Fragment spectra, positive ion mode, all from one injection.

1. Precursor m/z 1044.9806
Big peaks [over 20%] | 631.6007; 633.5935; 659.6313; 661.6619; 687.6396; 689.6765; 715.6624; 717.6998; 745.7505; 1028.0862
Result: Ion formula probably C67H130NO6+. Retention 75.9 min.

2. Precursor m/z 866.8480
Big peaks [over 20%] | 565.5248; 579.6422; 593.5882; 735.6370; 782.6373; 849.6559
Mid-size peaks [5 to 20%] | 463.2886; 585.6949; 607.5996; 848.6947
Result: Ion formula probably C55H112NO5+. Retention 75.9 min.

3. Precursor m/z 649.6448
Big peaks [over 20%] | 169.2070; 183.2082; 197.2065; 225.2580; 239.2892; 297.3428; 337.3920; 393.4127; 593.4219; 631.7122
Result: Ion formula probably C43H85O3+. A better scan would help confirm this. Some main peaks are unassigned, so the spectrum may be mixed. Retention 75.9 min.

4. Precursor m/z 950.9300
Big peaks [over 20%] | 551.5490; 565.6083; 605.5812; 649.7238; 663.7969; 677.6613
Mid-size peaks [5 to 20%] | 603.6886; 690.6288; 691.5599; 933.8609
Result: Ion formula probably C61H122NO5+. The selected precursor is its M+2 isotope peak. Retention 76.0 min.

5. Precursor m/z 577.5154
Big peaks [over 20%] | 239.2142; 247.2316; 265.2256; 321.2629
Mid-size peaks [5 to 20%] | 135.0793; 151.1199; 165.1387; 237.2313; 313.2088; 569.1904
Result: The ion is C37H69O4+. A better scan would help confirm this. Retention 76.0 min.

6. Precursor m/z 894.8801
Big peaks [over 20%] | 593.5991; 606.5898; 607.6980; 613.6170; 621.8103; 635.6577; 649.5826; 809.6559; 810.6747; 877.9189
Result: Ion formula probably C57H116NO5+. Retention 76.0 min.

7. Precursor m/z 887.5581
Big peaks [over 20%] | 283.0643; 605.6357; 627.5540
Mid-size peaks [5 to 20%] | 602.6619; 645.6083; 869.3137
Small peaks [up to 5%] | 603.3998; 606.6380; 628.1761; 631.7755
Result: A weak lead: PI 38:4, C47H83O13P, [M+H]+. (p = 0.66). Retention 76.3 min.
Peak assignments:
  283.0643 C9H15O10+
  627.5540 C38H75O6+

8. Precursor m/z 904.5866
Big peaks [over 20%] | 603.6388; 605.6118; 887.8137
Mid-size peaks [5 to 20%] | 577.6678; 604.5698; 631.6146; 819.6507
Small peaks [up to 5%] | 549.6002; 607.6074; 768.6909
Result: A weak lead: PI 38:4, C47H83O13P, [M+NH4]+. (p = 0.51). Retention 76.4 min.
Peak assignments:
  603.6388 C42H83O+

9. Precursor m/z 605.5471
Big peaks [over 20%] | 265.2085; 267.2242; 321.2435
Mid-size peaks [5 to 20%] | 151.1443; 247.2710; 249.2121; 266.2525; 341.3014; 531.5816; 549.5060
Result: Ion formula probably C39H73O4+. A better scan would help confirm this. Retention 76.5 min.

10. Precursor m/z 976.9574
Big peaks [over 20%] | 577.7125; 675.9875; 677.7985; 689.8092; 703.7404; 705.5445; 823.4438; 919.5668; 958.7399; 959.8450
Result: Ion formula probably C63H126NO5+. A better scan would help confirm this. Retention 76.9 min.

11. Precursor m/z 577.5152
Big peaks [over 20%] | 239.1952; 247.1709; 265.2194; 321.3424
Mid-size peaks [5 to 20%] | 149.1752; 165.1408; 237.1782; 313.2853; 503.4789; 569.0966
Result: Ion formula probably C37H69O4+. A better scan would help confirm this. Retention 77.0 min.

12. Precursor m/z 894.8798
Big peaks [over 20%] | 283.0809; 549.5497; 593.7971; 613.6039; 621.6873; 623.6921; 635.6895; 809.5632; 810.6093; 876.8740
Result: A weak lead: Cer 57:0;O4, C57H115NO5, [M+H]+. Retention 77.0 min.

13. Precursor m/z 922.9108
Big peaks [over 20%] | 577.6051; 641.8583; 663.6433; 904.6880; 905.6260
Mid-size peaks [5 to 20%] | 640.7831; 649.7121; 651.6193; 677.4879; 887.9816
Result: Ion formula probably C59H120NO5+. A better scan would help confirm this. Retention 77.1 min.

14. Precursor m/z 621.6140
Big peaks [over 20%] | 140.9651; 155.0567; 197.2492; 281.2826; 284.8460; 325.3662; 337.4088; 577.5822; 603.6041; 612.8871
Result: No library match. No confident formula. Losses from the precursor: H2O to 603.6041. Retention 77.2 min.

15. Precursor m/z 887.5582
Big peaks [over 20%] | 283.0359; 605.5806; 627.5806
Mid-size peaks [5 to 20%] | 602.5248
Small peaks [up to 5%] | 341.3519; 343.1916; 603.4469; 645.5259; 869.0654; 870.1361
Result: C45H85NaO13P+; most likely C45H85O13P as [M+Na]+. No structure assigned. Likely class: Glycerophospholipids. A better scan would help confirm this. (p = 0.89). Retention 77.3 min.
Peak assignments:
  603.4469 C35H65NaO4P+
  605.5806 C38H78NaO3+
  645.5259 C37H73O8+

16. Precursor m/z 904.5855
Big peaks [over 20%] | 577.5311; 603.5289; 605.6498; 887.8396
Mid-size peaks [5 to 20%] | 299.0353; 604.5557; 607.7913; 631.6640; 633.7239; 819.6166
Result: Ion formula probably C47H87NO13P+. Retention 77.4 min.

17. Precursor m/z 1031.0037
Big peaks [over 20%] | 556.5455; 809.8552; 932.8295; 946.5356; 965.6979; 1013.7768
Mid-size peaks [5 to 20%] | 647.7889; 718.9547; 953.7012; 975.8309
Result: Ion formula probably C67H132NO5+. A better scan would help confirm this. Retention 77.5 min.

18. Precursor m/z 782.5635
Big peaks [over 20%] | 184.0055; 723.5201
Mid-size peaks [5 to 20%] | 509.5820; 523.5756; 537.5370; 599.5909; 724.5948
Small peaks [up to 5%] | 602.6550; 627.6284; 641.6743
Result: The ion is C42H82NNaO8P+. A better scan would help confirm this. Retention 77.5 min.

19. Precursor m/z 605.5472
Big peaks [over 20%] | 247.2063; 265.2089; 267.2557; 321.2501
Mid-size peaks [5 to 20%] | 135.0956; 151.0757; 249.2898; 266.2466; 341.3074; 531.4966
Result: Ion formula probably C39H73O4+. A better scan would help confirm this. Retention 77.6 min.

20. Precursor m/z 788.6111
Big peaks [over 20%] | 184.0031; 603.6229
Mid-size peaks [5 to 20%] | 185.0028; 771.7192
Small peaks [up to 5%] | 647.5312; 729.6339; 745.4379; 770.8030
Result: Ion formula probably C44H87NO8P+. Retention 77.6 min.

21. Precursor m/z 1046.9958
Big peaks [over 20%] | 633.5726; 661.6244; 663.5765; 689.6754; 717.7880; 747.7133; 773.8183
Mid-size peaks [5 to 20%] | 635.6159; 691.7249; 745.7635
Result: Ion formula probably C67H132NO6+. Retention 77.7 min.

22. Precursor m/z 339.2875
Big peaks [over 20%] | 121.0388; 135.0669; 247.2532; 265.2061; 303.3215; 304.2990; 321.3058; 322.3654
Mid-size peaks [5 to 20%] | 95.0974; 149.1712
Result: The ion is C21H39O3+. A better scan would help confirm this. Some main peaks are unassigned, so the spectrum may be mixed. Retention 77.7 min.

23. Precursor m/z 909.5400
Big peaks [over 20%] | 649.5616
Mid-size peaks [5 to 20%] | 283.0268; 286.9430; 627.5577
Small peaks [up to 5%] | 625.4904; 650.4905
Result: Ion formula probably C49H82O13P+. A better scan would help confirm this. Retention 78.0 min.

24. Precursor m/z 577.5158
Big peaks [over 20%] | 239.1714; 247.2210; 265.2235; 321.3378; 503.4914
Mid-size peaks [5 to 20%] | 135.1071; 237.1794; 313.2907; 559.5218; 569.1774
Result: The ion is C37H69O4+. A better scan would help confirm this. Retention 78.1 min.

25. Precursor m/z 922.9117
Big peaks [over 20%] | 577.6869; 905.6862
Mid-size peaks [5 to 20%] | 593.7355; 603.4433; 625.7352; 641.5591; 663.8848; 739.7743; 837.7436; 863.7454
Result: Ion formula probably C59H120NO5+. A better scan would help confirm this. Retention 78.1 min.

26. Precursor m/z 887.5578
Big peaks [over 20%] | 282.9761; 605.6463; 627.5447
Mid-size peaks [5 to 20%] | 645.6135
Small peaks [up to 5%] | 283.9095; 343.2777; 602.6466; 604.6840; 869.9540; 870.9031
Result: A weak lead: PI 38:4, C47H83O13P, [M+H]+. A better scan would help confirm this. (p = 0.69). Retention 78.3 min.
Peak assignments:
  645.6135 C43H81O3+

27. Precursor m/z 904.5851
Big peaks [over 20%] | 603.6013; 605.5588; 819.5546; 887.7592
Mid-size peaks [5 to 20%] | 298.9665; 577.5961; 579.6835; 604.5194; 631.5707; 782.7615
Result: Ion formula probably C47H87NO13P+. (p = 0.61). Retention 78.5 min.
Peak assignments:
  605.5588 C36H78O4P+

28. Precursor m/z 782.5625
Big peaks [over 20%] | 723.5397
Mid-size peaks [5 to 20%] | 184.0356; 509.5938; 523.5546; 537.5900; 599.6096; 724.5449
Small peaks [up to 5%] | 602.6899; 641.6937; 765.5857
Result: Ion formula probably C42H82NNaO8P+. Some main peaks are unassigned, so the spectrum may be mixed. Retention 78.6 min.

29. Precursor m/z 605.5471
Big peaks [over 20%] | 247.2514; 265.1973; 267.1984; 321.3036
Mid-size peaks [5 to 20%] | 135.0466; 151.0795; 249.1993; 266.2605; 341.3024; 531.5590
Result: The ion is C39H73O4+. A better scan would help confirm this. Retention 78.7 min.

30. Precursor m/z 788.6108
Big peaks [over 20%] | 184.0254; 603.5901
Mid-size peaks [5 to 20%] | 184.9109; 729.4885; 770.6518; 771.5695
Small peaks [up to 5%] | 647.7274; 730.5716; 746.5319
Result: Ion formula probably C44H87NO8P+. A better scan would help confirm this. Retention 78.7 min.

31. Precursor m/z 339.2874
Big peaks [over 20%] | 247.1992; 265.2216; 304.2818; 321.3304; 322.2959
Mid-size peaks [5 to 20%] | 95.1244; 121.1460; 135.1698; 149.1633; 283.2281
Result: Ion formula probably C21H39O3+. A better scan would help confirm this. Some main peaks are unassigned, so the spectrum may be mixed. Retention 78.7 min.

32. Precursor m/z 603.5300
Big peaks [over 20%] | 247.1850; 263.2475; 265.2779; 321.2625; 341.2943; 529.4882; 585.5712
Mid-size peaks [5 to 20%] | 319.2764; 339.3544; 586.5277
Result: The ion is C39H71O4+. A better scan would help confirm this. Some main peaks are unassigned, so the spectrum may be mixed. Retention 78.9 min.

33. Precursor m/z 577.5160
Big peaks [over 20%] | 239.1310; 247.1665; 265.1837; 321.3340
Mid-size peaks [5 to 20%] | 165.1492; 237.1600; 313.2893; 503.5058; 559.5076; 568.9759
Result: The ion is C37H69O4+. A better scan would help confirm this. Retention 79.2 min.

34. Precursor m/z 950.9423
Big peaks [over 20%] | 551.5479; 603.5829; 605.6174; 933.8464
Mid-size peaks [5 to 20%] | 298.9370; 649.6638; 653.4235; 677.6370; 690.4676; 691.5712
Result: Ion formula probably C61H124NO5+. A better scan would help confirm this. Retention 79.2 min.

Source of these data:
Source: Homo sapiens
Instrument: LTQ Orbitrap Velos
Preparation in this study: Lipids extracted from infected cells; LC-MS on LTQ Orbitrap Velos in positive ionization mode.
Material: cells
Method: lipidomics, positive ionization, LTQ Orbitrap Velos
Treatment: icSARS-CoV infection
Strain: 2B4
Dose: MOI 5
Time: 12 h post-infection
Dataset: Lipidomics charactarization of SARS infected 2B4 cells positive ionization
Tags: proteomics
